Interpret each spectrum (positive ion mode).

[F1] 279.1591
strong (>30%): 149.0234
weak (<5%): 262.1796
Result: C16H23O4+; most likely C16H22O4 as [M+H]+. No structure assigned. Likely class: Benzene and substituted derivatives. Estimated probability 0.70. RT 584 s.
Chance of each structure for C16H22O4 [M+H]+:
  Dibutyl phthalate, CCCCOC(=O)c1ccccc1C(=O)OCCCC: 0.29
  Diisobutyl phthalate, CC(C)COC(=O)c1ccccc1C(=O)OCC(C)C: 0.08
  Octyl hydrogen phthalate, CCCCCCCCOC(=O)c1ccccc1C(=O)O: 0.06
  something else: 0.57

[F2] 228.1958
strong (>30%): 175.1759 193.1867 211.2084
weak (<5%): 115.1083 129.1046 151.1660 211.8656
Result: Composition C13H26NO2+; not identified further. This scan alone may not settle the call. Some main peaks are unassigned, so the spectrum may be mixed. RT 585 s.

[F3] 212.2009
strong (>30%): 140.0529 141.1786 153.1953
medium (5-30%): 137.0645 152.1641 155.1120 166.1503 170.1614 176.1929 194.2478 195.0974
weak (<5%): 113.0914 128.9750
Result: Ion formula probably C13H26NO+. This scan alone may not settle the call. Some main peaks are unassigned, so the spectrum may be mixed. RT 610 s.

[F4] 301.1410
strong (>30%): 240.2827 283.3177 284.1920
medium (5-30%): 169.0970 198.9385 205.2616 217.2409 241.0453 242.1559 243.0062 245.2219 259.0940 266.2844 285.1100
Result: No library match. No formula scored well. Precursor loses C3H6 to 259.0940. Fragments with one fitting formula: 169.0970 C8H13N2O2+. RT 613 s.

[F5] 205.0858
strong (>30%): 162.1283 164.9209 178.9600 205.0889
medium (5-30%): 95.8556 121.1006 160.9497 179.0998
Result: Reads as inorganic or metal-containing ion. This scan alone may not settle the call. Estimated probability 0.78. RT 620 s.

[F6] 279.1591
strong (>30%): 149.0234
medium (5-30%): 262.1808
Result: C16H23O4+; most likely C16H22O4 as [M+H]+. No structure assigned. Likely class: Benzene and substituted derivatives. Estimated probability 0.98. RT 626 s.
Chance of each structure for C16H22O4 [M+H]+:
  Dibutyl phthalate, CCCCOC(=O)c1ccccc1C(=O)OCCCC: 0.30
  Diisobutyl phthalate, CC(C)COC(=O)c1ccccc1C(=O)OCC(C)C: 0.11
  MEHP, CCCCC(CC)COC(=O)c1ccccc1C(=O)O: 0.07
  Octyl hydrogen phthalate, CCCCCCCCOC(=O)c1ccccc1C(=O)O: 0.05
  something else: 0.47

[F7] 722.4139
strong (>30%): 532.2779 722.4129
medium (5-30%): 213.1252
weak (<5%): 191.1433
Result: Assigned ions: 213.1252 C13H18NaO+, 191.1433 C13H19O+. Tentatively Antioxidant TH-1790, Cc1cc(C(C)(C)C)c(O)c(C)c1Cn1c(=O)n(Cc2c(C)cc(C(C)(C)C)c(O)c2C)c(=O)n(Cc2c(C)cc(C(C)(C)C)c(O)c2C)c1=O (C42H57N3O6, [M+Na]+). Likely class: Benzene and substituted derivatives. Estimated probability 0.57. RT 633 s.
Chance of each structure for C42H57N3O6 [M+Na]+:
  Antioxidant TH-1790, Cc1cc(C(C)(C)C)c(O)c(C)c1Cn1c(=O)n(Cc2c(C)cc(C(C)(C)C)c(O)c2C)c(=O)n(Cc2c(C)cc(C(C)(C)C)c(O)c2C)c1=O: 0.57
  CCc1cc(Cn2c(=O)n(Cc3cc(CC)c(O)c(C(C)(C)C)c3)c(=O)n(Cc3cc(CC)c(O)c(C(C)(C)C)c3)c2=O)cc(C(C)(C)C)c1O: 0.04
  CC(C)c1cc(Cn2c(=O)n(Cc3cc(C(C)C)c(O)c(C(C)C)c3)c(=O)n(Cc3cc(C(C)C)c(O)c(C(C)C)c3)c2=O)cc(C(C)C)c1O: 0.04
  something else: 0.35

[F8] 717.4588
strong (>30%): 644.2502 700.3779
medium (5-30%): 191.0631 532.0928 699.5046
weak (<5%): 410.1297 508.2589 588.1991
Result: Ion formula probably C42H61N4O6+. This scan alone may not settle the call. Some main peaks are unassigned, so the spectrum may be mixed. RT 637 s.

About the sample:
Organism: Homo sapiens
Acquired on: LTQ Orbitrap Velos
This injection: strain: Huh7 cell line; material: cultured cells (lipid extract); treatment: Zika virus infection; method: positive ion mode lipidomics, LC-MS/MS; time: 48 h post infection
Title: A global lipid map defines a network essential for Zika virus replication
